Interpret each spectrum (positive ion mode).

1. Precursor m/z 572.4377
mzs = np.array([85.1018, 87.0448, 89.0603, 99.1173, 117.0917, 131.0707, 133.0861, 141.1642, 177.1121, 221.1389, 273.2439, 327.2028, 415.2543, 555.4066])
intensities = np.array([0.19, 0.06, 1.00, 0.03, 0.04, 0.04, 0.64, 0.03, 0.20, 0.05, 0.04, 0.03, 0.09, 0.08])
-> [M+NH4]+ of C28H58O10; a weak lead is CCCCCCCCCCOCCOCCOCCOCCOCCOCCOCCOCCOCCO or something close to it. Class: Organooxygen compounds. Retention 9.2 min.
Peak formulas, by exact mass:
- m/z 415.2543 C18H39O10+
- m/z 221.1389 C10H21O5+
- m/z 177.1121 C8H17O4+
- m/z 133.0861 C6H13O3+
- m/z 131.0707 C6H11O3+
- m/z 89.0603 C4H9O2+
- m/z 87.0448 C4H7O2+
- m/z 85.1018 C6H13+
Possible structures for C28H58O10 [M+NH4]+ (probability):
- CCCCCCCCCCOCCOCCOCCOCCOCCOCCOCCOCCOCCO (51%)
- CC(C)CCCCCCCOCCOCCOCCOCCOCCOCCOCCOCCOCCO (4%)
- something else (45%)

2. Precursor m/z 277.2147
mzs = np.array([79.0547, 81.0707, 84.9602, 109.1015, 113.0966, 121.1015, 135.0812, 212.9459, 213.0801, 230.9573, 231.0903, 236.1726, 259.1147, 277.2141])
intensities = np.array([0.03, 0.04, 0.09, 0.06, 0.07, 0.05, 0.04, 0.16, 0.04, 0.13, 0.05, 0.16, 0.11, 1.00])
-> Fragments with one fitting formula: 121.1015 C9H13+, 113.0966 C7H13O+, 109.1015 C8H13+, 79.0547 C6H7+. Retention 9.3 min.

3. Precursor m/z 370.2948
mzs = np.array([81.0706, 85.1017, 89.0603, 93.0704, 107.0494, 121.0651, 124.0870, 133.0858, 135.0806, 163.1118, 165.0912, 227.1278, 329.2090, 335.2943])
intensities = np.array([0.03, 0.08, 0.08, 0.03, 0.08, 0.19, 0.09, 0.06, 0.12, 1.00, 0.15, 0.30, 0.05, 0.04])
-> Best ion formula, uncertain: C21H40NO4+. A better scan would help confirm this. Retention 9.8 min.
Peak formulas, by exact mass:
- m/z 227.1278 C12H19O4+
- m/z 165.0912 C10H13O2+
- m/z 163.1118 C11H15O+
- m/z 135.0806 C9H11O+
- m/z 121.0651 C8H9O+
- m/z 107.0494 C7H7O+
- m/z 85.1017 C6H13+
Possible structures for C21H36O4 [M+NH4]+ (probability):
- CCCCCCC(C)(C)c1ccc(OCCOCCOCCO)cc1 (18%)
- something else (82%)

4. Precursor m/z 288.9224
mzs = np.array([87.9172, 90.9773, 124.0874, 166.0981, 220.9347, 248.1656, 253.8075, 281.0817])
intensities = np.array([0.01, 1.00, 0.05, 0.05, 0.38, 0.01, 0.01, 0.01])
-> Likely inorganic or metal-containing ion. Retention 9.4 min.

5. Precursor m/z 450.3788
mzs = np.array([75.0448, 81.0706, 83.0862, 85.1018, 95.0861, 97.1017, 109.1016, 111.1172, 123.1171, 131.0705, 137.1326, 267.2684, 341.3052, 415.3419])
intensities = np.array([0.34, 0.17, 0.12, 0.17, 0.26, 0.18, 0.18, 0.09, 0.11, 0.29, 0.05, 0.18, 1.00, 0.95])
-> [M+NH4]+ of C24H48O6; a weak lead is 3-(2,3-Dihydroxypropoxy)-2-hydroxypropyl stearate, CCCCCCCCCCCCCCCCCC(=O)OCC(O)COCC(O)CO or something close to it. Class: Glycerolipids. Retention 10.4 min.
Peak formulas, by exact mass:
- m/z 415.3419 C24H47O5+ loss of H2O + NH3
- m/z 341.3052 C21H41O3+
- m/z 137.1326 C10H17+
- m/z 131.0705 C6H11O3+
- m/z 123.1171 C9H15+
- m/z 111.1172 C8H15+
- m/z 109.1016 C8H13+
- m/z 97.1017 C7H13+
- m/z 95.0861 C7H11+
- m/z 85.1018 C6H13+
- m/z 83.0862 C6H11+
- m/z 81.0706 C6H9+
- m/z 75.0448 C3H7O2+
Possible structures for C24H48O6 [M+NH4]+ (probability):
- 3-(2,3-Dihydroxypropoxy)-2-hydroxypropyl stearate, CCCCCCCCCCCCCCCCCC(=O)OCC(O)COCC(O)CO (51%)
- CCCCCCCCCCCCCCCCCC(=O)OC(CO)COCC(O)CO (9%)
- CC(C)CCCCCCCCCCCCCCC(=O)OCC(O)COCC(O)CO (5%)
- [2-(2,3-dihydroxypropoxy)-3-hydroxypropyl] octadecanoate, CCCCCCCCCCCCCCCCCC(=O)OCC(CO)OCC(O)CO (3%)
- something else (32%)

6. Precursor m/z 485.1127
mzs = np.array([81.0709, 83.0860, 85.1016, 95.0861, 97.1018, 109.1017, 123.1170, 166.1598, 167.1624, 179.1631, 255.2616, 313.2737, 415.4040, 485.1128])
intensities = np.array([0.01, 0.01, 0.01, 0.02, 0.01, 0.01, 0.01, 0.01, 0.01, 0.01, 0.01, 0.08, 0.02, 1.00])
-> Fragments with one fitting formula: 166.1598 C11H20N+, 123.1170 C9H15+, 109.1017 C8H13+, 97.1018 C7H13+, 95.0861 C7H11+, 85.1016 C6H13+, 83.0860 C6H11+. Retention 10.1 min.

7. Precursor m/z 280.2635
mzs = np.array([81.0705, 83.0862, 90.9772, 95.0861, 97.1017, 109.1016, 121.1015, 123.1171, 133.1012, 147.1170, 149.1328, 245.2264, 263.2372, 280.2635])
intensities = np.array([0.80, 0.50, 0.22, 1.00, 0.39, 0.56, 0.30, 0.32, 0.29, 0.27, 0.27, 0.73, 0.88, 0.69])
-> Likely the lipid FA 18:2 amide (C18H33NO, [M+H]+). Retention 10.0 min.
Peak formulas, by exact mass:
- m/z 280.2635 precursor
- m/z 263.2372 C18H31O+ loss of NH3
- m/z 245.2264 C18H29+ loss of H2O + NH3
- m/z 149.1328 C11H17+
- m/z 147.1170 C11H15+
- m/z 133.1012 C10H13+
- m/z 123.1171 C9H15+
- m/z 121.1015 C9H13+
- m/z 109.1016 C8H13+
- m/z 97.1017 C7H13+
- m/z 95.0861 C7H11+
- m/z 83.0862 C6H11+
- m/z 81.0705 C6H9+

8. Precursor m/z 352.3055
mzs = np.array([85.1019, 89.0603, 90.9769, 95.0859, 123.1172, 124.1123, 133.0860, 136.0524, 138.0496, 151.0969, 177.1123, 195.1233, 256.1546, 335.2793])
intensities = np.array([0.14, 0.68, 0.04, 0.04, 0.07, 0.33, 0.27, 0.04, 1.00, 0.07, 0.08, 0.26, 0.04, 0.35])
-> Best ion formula, uncertain: C18H42NO5+. Class: Organooxygen compounds. A better scan would help confirm this. Retention 9.3 min.
Peak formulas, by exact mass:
- m/z 335.2793 C18H39O5+ loss of NH3
- m/z 195.1233 C8H19O5+
- m/z 151.0969 C6H15O4+
- m/z 123.1172 C9H15+
- m/z 85.1019 C6H13+

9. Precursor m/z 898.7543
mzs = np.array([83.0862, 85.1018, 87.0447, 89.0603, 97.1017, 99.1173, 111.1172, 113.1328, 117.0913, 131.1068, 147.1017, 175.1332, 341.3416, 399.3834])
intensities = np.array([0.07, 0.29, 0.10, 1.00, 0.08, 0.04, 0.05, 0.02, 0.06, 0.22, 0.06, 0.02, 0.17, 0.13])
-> Best ion formula, uncertain: C49H104NO12+. Retention 10.5 min.
Peak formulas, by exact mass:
- m/z 399.3834 C25H51O3+
- m/z 341.3416 C22H45O2+
- m/z 147.1017 C7H15O3+
- m/z 131.1068 C7H15O2+
- m/z 117.0913 C6H13O2+
- m/z 111.1172 C8H15+
- m/z 99.1173 C7H15+
- m/z 97.1017 C7H13+
- m/z 87.0447 C4H7O2+
- m/z 85.1018 C6H13+
- m/z 83.0862 C6H11+

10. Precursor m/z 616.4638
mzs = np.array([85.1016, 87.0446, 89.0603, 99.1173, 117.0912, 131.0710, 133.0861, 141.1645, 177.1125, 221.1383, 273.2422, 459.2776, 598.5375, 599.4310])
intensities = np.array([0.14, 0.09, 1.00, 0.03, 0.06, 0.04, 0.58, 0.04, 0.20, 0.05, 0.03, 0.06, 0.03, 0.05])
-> [M+NH4]+ of C30H62O11; a weak lead is CCCCCCCCCCOCCOCCOCCOCCOCCOCCOCCOCCOCCOCCO or something close to it. Class: Organooxygen compounds. Retention 9.2 min.
Peak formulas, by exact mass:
- m/z 221.1383 C10H21O5+
- m/z 177.1125 C8H17O4+
- m/z 133.0861 C6H13O3+
- m/z 117.0912 C6H13O2+
- m/z 89.0603 C4H9O2+
- m/z 87.0446 C4H7O2+
- m/z 85.1016 C6H13+
Possible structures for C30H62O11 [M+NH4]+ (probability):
- CCCCCCCCCCOCCOCCOCCOCCOCCOCCOCCOCCOCCOCCO (59%)
- something else (41%)

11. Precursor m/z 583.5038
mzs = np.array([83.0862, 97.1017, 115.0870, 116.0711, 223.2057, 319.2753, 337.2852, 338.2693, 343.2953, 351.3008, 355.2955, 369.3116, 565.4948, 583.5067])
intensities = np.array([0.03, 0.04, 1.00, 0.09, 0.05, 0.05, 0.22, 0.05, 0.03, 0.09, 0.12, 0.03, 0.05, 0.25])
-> C34H67N2O5+; most likely C34H66N2O5 as [M+H]+. No structure assigned. Class: Carboxylic acids and derivatives. Retention 10.0 min.
Peak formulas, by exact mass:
- m/z 583.5067 precursor
- m/z 565.4948 C34H65N2O4+ loss of H2O
- m/z 355.2955 C20H39N2O3+
- m/z 351.3008 C21H39N2O2+
- m/z 338.2693 C20H36NO3+
- m/z 337.2852 C20H37N2O2+
- m/z 319.2753 C20H35N2O+
- m/z 223.2057 C15H27O+
- m/z 116.0711 C5H10NO2+
- m/z 115.0870 C5H11N2O+
Possible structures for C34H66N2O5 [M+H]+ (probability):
- CCCCCCCCCCCCCC(=O)OC(CCCCCCCCCCCC)CC(=O)NC(CCCN)C(=O)O (in silico) (8%)
- 5-amino-2-(8-tridecanoyloxyhexadecanoylamino)pentanoic acid, CCCCCCCCCCCCC(=O)OC(CCCCCCCC)CCCCCCC(=O)NC(CCCN)C(=O)O (4%)
- 5-amino-2-(9-dodecanoyloxyheptadecanoylamino)pentanoic acid, CCCCCCCCCCCC(=O)OC(CCCCCCCC)CCCCCCCC(=O)NC(CCCN)C(=O)O (4%)
- something else (84%)

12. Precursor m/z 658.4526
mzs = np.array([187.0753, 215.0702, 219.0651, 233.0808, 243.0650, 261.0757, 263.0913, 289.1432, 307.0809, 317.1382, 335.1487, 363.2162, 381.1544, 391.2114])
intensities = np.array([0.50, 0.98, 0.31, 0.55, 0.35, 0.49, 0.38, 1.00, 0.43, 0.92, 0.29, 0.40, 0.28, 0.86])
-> Unassigned. Retention 10.8 min.

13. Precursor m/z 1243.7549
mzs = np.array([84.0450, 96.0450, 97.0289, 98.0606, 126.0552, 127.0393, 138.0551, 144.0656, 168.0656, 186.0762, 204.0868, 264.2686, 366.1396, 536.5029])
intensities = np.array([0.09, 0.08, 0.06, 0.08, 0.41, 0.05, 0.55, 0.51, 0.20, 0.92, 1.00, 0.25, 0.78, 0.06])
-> [M+H]+ of C60H110N2O24; a weak lead is iGb4Cer t18:0/16:1, CCCCCCC=CCCCCCCCC(=O)NC(COC1OC(CO)C(OC2OC(CO)C(O)C(OC3OC(CO)C(O)C(OC4OC(CO)C(O)C(O)C4NC(C)=O)C3O)C2O)C(O)C1O)C(O)C(O)CCCCCCCCCCCCCC or something close to it. Class: Sphingolipids. Retention 10.3 min.
Peak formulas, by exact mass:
- m/z 366.1396 C14H24NO10+
- m/z 264.2686 C18H34N+
- m/z 204.0868 C8H14NO5+
- m/z 186.0762 C8H12NO4+
- m/z 168.0656 C8H10NO3+
- m/z 144.0656 C6H10NO3+
- m/z 138.0551 C7H8NO2+
- m/z 127.0393 C6H7O3+
- m/z 126.0552 C6H8NO2+
- m/z 98.0606 C5H8NO+
- m/z 97.0289 C5H5O2+
- m/z 96.0450 C5H6NO+
- m/z 84.0450 C4H6NO+

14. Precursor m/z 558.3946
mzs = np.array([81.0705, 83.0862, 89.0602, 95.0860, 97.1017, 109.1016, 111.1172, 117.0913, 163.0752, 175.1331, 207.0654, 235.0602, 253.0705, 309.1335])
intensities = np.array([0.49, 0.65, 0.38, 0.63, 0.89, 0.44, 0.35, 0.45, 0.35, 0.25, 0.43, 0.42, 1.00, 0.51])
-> Fragments with one fitting formula: 117.0913 C6H13O2+, 111.1172 C8H15+, 109.1016 C8H13+, 97.1017 C7H13+, 95.0860 C7H11+, 89.0602 C4H9O2+, 83.0862 C6H11+, 81.0705 C6H9+. Retention 10.6 min.

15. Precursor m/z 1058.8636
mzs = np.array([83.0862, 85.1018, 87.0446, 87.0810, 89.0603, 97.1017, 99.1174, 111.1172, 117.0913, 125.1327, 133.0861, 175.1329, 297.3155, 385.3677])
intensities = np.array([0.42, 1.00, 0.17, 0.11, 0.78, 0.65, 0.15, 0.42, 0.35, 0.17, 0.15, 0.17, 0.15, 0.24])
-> Fragments with one fitting formula: 133.0861 C6H13O3+, 125.1327 C9H17+, 117.0913 C6H13O2+, 111.1172 C8H15+, 99.1174 C7H15+, 97.1017 C7H13+, 89.0603 C4H9O2+, 87.0810 C5H11O+, 87.0446 C4H7O2+, 85.1018 C6H13+, 83.0862 C6H11+. Retention 11.5 min.

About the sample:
Source: Mus musculus
Acquired on: Q Exactive
Preparation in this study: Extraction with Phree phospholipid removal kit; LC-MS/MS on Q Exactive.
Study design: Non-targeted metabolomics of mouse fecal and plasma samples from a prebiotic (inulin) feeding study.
Sample: treatment: inulin prebiotic; extract: Phree phospholipid removal kit
Dataset: Plasma and Fecal Samples
Keywords: metabolomics, plasma
MassIVE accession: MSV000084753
